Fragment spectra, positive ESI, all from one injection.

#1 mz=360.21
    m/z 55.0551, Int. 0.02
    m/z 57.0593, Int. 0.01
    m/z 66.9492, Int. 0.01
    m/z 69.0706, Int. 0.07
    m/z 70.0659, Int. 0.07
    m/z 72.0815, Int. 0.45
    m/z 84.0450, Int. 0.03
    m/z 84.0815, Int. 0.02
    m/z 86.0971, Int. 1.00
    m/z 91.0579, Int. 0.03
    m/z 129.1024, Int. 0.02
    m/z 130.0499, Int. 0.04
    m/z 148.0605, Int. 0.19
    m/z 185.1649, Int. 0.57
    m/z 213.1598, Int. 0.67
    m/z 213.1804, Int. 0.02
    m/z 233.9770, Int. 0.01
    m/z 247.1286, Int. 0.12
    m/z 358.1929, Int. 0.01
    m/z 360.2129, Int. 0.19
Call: Fragments with one fitting formula: 148.0605 C5H10NO4+, 86.0971 C5H12N+. Commonly read as 86.0971 (leucine or isoleucine immonium), though other structures fit. No formula scored well. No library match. RT 1.0 min.

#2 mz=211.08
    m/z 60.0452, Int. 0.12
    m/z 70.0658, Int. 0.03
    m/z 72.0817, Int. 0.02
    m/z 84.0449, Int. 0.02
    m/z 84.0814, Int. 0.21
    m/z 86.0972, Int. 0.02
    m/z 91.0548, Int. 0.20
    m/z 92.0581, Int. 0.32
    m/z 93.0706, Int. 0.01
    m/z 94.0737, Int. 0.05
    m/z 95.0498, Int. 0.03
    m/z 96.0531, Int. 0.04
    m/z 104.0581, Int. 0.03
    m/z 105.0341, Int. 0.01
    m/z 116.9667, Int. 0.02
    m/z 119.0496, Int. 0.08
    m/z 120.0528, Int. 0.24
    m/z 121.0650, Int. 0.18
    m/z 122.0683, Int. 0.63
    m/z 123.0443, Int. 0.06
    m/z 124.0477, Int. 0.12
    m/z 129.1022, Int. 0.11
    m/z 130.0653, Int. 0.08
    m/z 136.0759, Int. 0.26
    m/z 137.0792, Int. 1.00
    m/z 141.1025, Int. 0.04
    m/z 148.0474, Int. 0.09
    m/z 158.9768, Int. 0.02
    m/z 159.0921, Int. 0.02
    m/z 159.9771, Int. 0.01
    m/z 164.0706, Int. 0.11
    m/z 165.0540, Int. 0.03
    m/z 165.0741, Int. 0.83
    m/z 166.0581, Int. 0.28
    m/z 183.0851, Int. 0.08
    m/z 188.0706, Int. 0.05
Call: Tentative composition C10H12NO4+. What was isolated is the M+1 isotope of that ion. RT 1.1 min.

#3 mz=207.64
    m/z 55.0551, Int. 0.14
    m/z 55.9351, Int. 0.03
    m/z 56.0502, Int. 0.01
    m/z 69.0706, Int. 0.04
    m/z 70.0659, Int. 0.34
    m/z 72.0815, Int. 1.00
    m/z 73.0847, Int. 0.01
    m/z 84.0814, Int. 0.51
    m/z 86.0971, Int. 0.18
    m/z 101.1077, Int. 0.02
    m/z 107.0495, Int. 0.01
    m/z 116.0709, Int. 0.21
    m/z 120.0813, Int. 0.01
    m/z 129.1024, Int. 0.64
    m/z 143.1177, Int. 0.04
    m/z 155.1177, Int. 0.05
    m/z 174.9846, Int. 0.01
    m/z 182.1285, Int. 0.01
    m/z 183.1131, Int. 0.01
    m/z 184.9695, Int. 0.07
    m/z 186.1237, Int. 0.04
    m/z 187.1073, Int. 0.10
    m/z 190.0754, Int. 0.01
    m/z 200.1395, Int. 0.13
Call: No formula scored well. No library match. RT 1.2 min.

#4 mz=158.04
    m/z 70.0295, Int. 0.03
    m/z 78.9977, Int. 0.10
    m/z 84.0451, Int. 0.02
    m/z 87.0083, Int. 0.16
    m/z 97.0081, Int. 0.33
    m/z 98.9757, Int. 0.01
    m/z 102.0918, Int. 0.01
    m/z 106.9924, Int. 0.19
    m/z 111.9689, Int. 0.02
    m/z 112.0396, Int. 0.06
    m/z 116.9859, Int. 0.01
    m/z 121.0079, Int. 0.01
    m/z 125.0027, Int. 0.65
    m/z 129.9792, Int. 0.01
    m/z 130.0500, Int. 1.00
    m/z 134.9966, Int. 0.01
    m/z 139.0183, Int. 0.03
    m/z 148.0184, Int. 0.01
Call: No formula scored well. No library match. RT 1.3 min.

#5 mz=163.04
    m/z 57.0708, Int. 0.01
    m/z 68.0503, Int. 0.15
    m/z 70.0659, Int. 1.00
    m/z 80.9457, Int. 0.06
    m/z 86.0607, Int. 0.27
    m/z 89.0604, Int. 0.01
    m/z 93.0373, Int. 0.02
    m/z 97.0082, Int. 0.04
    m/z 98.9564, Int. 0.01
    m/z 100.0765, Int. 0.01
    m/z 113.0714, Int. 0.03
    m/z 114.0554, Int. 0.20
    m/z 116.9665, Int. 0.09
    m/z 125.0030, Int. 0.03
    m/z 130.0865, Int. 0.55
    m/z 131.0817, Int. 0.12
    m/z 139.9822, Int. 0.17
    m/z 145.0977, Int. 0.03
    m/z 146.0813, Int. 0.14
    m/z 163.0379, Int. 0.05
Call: Fragments with one fitting formula: 114.0554 C5H8NO2+, 86.0607 C4H8NO+. No formula scored well. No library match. RT 1.3 min.

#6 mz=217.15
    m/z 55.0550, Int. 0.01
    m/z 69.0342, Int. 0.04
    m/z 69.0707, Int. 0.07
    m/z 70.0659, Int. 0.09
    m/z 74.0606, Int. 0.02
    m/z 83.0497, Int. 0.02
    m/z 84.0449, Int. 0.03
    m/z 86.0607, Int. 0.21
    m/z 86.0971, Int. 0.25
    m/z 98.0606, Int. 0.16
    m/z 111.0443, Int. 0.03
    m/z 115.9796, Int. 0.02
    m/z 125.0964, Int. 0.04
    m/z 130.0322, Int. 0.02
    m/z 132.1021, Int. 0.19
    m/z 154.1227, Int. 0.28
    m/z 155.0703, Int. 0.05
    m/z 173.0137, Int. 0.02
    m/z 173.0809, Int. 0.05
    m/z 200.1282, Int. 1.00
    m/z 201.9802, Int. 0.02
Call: Fragments with one fitting formula: 86.0971 C5H12N+. Commonly read as 86.0971 (leucine or isoleucine immonium), though other structures fit. No formula scored well. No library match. RT 1.3 min.

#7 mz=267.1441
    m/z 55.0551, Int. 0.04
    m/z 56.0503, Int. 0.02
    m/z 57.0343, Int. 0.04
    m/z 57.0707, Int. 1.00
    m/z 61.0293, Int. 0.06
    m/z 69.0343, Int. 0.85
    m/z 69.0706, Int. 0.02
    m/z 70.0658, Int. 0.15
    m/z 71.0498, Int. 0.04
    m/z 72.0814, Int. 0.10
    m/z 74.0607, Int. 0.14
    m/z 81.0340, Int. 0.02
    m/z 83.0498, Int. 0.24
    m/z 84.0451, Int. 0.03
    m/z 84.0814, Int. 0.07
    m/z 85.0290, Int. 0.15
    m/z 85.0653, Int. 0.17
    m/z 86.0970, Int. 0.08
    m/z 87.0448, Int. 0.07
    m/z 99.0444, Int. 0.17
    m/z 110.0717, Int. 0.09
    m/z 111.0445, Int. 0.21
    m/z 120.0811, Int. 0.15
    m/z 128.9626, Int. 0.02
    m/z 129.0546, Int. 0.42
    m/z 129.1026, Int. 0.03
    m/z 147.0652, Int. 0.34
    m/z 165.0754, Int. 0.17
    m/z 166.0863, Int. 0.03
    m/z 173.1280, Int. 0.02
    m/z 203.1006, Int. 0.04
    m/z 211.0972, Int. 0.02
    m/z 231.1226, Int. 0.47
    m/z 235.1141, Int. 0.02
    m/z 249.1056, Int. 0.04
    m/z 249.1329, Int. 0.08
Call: Fragments with one fitting formula: 120.0811 C8H10N+, 110.0717 C5H8N3+, 86.0970 C5H12N+, 85.0653 C5H9O+, 72.0814 C4H10N+. No formula scored well. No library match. RT 1.3 min.

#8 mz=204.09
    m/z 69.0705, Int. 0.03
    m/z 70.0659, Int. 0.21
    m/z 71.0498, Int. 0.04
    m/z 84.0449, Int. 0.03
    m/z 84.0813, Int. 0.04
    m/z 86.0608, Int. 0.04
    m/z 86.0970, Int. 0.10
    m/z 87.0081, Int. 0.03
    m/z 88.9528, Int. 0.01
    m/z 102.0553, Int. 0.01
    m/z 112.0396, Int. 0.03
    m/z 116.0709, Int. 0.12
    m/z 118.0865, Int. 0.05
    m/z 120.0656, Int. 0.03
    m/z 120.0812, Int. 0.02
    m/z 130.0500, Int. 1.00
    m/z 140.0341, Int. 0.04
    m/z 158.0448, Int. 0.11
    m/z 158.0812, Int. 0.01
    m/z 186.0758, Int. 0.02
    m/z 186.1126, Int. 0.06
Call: Fragments with one fitting formula: 86.0970 C5H12N+. No formula scored well. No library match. RT 1.5 min.

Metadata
Source: Penicillium viridicatum
MS platform: Q Exactive Plus
Preparation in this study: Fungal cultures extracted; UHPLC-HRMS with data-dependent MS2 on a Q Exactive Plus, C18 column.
Method: UHPLC-HRMS ddMS2 C18 Q Exactive Plus
Project: environmental fungi dataset 01
